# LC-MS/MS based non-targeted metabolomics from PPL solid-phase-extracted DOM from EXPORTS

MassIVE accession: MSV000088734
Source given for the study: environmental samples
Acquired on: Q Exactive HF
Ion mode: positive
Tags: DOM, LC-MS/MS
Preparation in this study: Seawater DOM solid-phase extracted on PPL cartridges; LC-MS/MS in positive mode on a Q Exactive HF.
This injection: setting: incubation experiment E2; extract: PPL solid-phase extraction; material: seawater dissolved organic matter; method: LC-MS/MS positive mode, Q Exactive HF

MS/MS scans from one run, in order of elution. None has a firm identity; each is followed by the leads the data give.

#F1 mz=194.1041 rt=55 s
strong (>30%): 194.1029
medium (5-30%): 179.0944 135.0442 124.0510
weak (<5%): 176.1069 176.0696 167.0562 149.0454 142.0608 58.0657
Ion C8H12N5O+, likely [M+H]+ of C8H11N5O; structure open.

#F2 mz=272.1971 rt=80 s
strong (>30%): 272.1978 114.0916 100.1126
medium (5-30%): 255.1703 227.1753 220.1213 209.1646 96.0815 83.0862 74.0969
Best ion formula, uncertain: C13H26N3O3+.
Annotated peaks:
  272.1978 precursor
  255.1703 C13H23N2O3+ loss of NH3
  227.1753 C12H23N2O2+ loss of CH3NO
  209.1646 C12H21N2O+ loss of CH5NO2
  114.0916 C6H12NO+
  100.1126 C6H14N+
  96.0815 C6H10N+
  83.0862 C6H11+
  74.0969 C4H12N+

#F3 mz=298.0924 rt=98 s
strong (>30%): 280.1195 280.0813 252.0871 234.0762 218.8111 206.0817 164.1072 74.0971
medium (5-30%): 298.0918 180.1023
Best ion formula, uncertain: C13H16NO7+.

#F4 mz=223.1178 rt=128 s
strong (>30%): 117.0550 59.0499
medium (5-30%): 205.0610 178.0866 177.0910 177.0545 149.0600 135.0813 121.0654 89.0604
By mass alone: 135.0813 C9H11O+, 117.0550 C5H9O3+, 89.0604 C4H9O2+.

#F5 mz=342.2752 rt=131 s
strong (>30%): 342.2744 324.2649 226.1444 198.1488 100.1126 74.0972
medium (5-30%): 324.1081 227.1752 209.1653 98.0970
Ion C18H36N3O3+, likely [M+H]+ of C18H35N3O3; structure open. Likely class: Fatty Acyls.
Annotated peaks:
  342.2744 precursor
  324.2649 C18H34N3O2+ loss of H2O
  227.1752 C12H23N2O2+
  226.1444 C12H20NO3+
  209.1653 C12H21N2O+
  198.1488 C11H20NO2+
  100.1126 C6H14N+
  98.0970 C6H12N+
  74.0972 C4H12N+

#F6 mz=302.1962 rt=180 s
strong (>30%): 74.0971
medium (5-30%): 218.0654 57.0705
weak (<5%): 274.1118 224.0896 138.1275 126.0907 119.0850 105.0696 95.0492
Best ion formula, uncertain: C15H28NO5+.
Annotated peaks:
  138.1275 C9H16N+
  74.0971 C4H12N+
  57.0705 C4H9+

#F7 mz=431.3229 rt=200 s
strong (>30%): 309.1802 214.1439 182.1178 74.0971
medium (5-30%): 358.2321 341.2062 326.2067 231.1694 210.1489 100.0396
By mass alone: 100.0396 C4H6NO2+, 74.0971 C4H12N+. Tentative formulas, best first: C21H43N4O5+ (score 0.15, explains 55%).

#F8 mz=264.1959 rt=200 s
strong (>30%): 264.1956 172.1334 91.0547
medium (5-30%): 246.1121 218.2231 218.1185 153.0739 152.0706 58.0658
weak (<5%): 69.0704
Ion C16H26NO2+, likely [M]+ of C16H26NO2; structure open.
Annotated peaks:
  264.1956 precursor
  172.1334 C9H18NO2+ loss of C7H8
  152.0706 C8H10NO2+
  91.0547 C7H7+
  69.0704 C5H9+
  58.0658 C3H8N+
Candidates, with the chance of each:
  COC(=O)CCCCC[N+](C)(C)Cc1ccccc1 as [M]+ (in silico) 0.21
  methyl 6-[benzyl(ethyl)amino]hexanoate, CCN(CCCCCC(=O)OC)Cc1ccccc1 as [M+H]+ 0.09
  other 0.70

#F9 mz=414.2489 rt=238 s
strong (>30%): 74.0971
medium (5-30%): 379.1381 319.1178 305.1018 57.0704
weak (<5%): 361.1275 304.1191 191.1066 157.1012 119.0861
Tentative formulas, best first: C21H36NO7+ (score 0.55, explains 46%). Under C21H36NO7+: main product ions: 191.1066 C12H15O2+, 119.0861 C9H11+, 57.0704 C4H9+.

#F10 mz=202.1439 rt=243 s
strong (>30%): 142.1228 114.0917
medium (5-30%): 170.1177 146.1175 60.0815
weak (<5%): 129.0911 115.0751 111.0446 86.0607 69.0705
Best ion formula, uncertain: C10H20NO3+. This spectrum alone may not be enough to confirm it.
Annotated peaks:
  170.1177 C9H16NO2+ loss of CH4O
  146.1175 C7H16NO2+ loss of C3H4O
  142.1228 C8H16NO+ loss of C2H4O2
  114.0917 C6H12NO+ loss of C4H8O2
  111.0446 C6H7O2+ loss of C4H13NO
  69.0705 C5H9+
  60.0815 C3H10N+

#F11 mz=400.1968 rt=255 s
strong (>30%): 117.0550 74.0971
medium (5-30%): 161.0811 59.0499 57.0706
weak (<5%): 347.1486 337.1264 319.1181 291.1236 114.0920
Best ion formula, uncertain: C19H30NO8+.
Annotated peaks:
  161.0811 C7H13O4+
  117.0550 C5H9O3+
  59.0499 C3H7O+
  57.0706 C4H9+

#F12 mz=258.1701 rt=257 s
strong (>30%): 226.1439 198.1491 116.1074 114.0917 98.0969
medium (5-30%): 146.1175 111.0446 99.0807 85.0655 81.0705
Ion C13H24NO4+, likely [M+H]+ of C13H23NO4; structure open.
Annotated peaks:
  226.1439 C12H20NO3+ loss of CH4O
  198.1491 C11H20NO2+ loss of C2H4O2
  146.1175 C7H16NO2+
  116.1074 C6H14NO+
  114.0917 C6H12NO+
  111.0446 C6H7O2+
  99.0807 C6H11O+
  98.0969 C6H12N+
  85.0655 C5H9O+
  81.0705 C6H9+

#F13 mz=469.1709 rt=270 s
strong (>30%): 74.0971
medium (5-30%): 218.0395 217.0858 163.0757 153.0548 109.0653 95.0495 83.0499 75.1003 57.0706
Best ion formula, uncertain: C22H29O11+. This ion alone may not settle the call. Much of the strong signal is not assigned to this ion.

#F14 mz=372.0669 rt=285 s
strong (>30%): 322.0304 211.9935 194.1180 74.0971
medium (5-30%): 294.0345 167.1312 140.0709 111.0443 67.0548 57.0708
By mass alone: 140.0709 C7H10NO2+, 111.0443 C6H7O2+, 74.0971 C4H12N+, 67.0548 C5H7+. Tentative formulas, best first: C15H19NO6PS+ (score 0.31, explains 75%); C16H19ClNO5S+ (score 0.25, explains 75%).

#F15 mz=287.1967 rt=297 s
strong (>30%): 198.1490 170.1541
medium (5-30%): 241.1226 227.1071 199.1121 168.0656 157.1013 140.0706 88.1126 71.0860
Ion C14H27N2O4+, likely [M+H]+ of C14H26N2O4; structure open. Likely class: Carboxylic acids and derivatives.
Annotated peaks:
  198.1490 C11H20NO2+ loss of C3H7NO2
  170.1541 C10H20NO+
  157.1013 C12H13+
  140.0706 C7H10NO2+
  88.1126 C5H14N+
  71.0860 C5H11+

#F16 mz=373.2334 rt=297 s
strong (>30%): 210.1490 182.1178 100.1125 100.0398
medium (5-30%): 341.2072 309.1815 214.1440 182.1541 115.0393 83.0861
Tentatively COC(=O)CCCC(=O)NCCCCCCNC(=O)CCCC(=O)OC or a related isomer (C18H32N2O6, [M+H]+).
Annotated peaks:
  341.2072 C17H29N2O5+ loss of CH4O
  309.1815 C16H25N2O4+ loss of C2H8O2
  214.1440 C11H20NO3+
  210.1490 C12H20NO2+
  182.1541 C11H20NO+
  182.1178 C10H16NO2+
  115.0393 C5H7O3+
  100.1125 C6H14N+
  100.0398 C4H6NO2+
  83.0861 C6H11+

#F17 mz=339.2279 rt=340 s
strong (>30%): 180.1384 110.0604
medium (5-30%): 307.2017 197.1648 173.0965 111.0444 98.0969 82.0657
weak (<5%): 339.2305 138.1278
Ion C18H31N2O4+, likely [M+H]+ of C18H30N2O4; structure open.
Annotated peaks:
  339.2305 precursor
  307.2017 C17H27N2O3+ loss of CH4O
  197.1648 C11H21N2O+
  180.1384 C11H18NO+
  173.0965 C12H13O+
  138.1278 C9H16N+
  111.0444 C6H7O2+
  110.0604 C6H8NO+
  98.0969 C6H12N+
  82.0657 C5H8N+

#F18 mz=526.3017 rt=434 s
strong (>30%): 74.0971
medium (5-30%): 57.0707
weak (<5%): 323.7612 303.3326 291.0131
Best ion formula, uncertain: C27H44NO9+. This ion alone may not settle the call.
Annotated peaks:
  74.0971 C4H12N+
  57.0707 C4H9+

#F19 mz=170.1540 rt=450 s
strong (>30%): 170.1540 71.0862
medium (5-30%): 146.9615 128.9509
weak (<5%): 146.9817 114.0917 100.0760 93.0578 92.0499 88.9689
Ion C10H20NO+, likely [M+H]+ of C10H19NO; structure open.
Annotated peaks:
  170.1540 precursor
  114.0917 C6H12NO+ loss of C4H8
  100.0760 C5H10NO+ loss of C5H10
  71.0862 C5H11+ loss of C5H9NO

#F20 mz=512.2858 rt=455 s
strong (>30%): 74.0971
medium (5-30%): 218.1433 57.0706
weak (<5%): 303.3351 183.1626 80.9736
Best ion formula, uncertain: C26H42NO9+. This ion alone may not settle the call.
Annotated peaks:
  74.0971 C4H12N+
  57.0706 C4H9+

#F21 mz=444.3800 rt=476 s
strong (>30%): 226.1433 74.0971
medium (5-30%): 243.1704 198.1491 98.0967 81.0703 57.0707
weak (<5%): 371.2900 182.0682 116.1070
By mass alone: 98.0967 C6H12N+, 81.0703 C6H9+, 74.0971 C4H12N+.

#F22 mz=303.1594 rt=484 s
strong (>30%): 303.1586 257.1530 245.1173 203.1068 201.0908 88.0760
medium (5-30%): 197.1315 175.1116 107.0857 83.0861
By mass alone: 107.0857 C8H11+, 88.0760 C4H10NO+, 83.0861 C6H11+.

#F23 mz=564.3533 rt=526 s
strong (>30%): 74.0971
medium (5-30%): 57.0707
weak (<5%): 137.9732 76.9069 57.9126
Best ion formula, uncertain: C31H50NO8+.
Annotated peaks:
  74.0971 C4H12N+
  57.0707 C4H9+

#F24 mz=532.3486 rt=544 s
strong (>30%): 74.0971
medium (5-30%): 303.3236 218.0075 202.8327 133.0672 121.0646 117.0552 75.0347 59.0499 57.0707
Best ion formula, uncertain: C27H50NO9+.
Annotated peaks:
  121.0646 C8H9O+
  117.0552 C5H9O3+
  74.0971 C4H12N+
  59.0499 C3H7O+
  57.0707 C4H9+

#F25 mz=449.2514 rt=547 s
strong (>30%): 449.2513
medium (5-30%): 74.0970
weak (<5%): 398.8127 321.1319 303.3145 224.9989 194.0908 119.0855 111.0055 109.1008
By mass alone: 119.0855 C9H11+, 74.0970 C4H12N+.

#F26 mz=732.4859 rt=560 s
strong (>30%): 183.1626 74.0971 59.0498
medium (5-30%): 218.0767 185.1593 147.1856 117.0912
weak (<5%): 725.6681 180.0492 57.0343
By mass alone: 117.0912 C6H13O2+, 74.0971 C4H12N+, 59.0498 C3H7O+.

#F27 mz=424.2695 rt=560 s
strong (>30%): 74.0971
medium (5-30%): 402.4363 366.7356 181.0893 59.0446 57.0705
Best ion formula, uncertain: C23H38NO6+.
Annotated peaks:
  74.0971 C4H12N+
  57.0705 C4H9+

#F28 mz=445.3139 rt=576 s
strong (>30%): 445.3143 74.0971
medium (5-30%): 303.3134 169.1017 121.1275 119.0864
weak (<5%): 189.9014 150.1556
Composition C22H46NaO7+; not identified further. This ion alone may not settle the call.

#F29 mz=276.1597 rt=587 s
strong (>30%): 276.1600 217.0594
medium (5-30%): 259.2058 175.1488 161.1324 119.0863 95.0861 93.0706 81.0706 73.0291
Best ion formula, uncertain: C16H22NO3+.
Annotated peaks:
  276.1600 precursor
  175.1488 C13H19+
  161.1324 C12H17+
  119.0863 C9H11+
  95.0861 C7H11+
  93.0706 C7H9+
  81.0706 C6H9+
  73.0291 C3H5O2+

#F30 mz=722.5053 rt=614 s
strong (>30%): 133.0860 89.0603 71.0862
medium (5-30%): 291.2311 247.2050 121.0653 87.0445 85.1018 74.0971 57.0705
Tentatively CCCCCCCCCc1ccc(OCCOCCOCCOCCOCCOCCOCCOCCOCCOCCOCCO)cc1 or a related isomer (C37H68O12, [M+NH4]+). Likely class: Phenol ethers.
Annotated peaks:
  133.0860 C6H13O3+
  121.0653 C8H9O+
  89.0603 C4H9O2+
  87.0445 C4H7O2+
  85.1018 C6H13+
  71.0862 C5H11+
  57.0705 C4H9+
Candidates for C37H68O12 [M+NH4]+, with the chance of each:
  CCCCCCCCCc1ccc(OCCOCCOCCOCCOCCOCCOCCOCCOCCOCCOCCO)cc1 0.37
  CCCCCCC(C)(C)c1ccc(OCCOCCOCCOCCOCCOCCOCCOCCOCCOCCOCCO)cc1 0.11
  CCC(C)CCC(CC)c1ccc(OCCOCCOCCOCCOCCOCCOCCOCCOCCOCCOCCO)cc1 0.06
  other 0.46
